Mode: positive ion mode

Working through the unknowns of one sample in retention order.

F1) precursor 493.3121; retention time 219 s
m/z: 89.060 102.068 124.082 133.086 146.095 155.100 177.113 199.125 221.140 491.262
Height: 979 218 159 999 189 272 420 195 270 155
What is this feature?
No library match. No confident formula. Low-mass fragments fit 89.060 C4H9O2+.

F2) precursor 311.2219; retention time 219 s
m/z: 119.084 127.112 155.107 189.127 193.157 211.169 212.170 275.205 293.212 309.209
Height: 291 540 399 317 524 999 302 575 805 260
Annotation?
Composition C18H31O4+; not identified further. A better scan would help confirm this.

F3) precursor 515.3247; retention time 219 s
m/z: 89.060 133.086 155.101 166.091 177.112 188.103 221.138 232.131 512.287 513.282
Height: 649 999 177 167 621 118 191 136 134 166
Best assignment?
Tentative composition C23H48NO11+. The selected precursor is its M+1 isotope peak.

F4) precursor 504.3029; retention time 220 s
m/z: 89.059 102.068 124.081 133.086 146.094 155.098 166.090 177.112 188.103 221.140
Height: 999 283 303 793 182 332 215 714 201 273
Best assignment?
Tentative composition C21H46NO12+. A better scan would help confirm this.

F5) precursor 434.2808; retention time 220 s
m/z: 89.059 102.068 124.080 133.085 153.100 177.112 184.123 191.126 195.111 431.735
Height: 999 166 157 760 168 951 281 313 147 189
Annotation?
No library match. No confident formula. Low-mass fragments fit 89.059 C4H9O2+.

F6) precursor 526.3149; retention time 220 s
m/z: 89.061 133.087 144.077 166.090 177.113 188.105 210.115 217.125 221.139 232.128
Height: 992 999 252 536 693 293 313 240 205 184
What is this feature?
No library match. No confident formula. Low-mass fragments fit 144.077 C5H10N3O2+.

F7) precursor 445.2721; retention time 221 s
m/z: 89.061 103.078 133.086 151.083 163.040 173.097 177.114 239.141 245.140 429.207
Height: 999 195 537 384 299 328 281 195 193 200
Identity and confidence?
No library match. No confident formula.

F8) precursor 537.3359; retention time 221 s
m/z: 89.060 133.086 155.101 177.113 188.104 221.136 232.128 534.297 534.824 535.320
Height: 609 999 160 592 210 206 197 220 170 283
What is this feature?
Tentative composition C27H54O6PS+. A better scan would help confirm this.
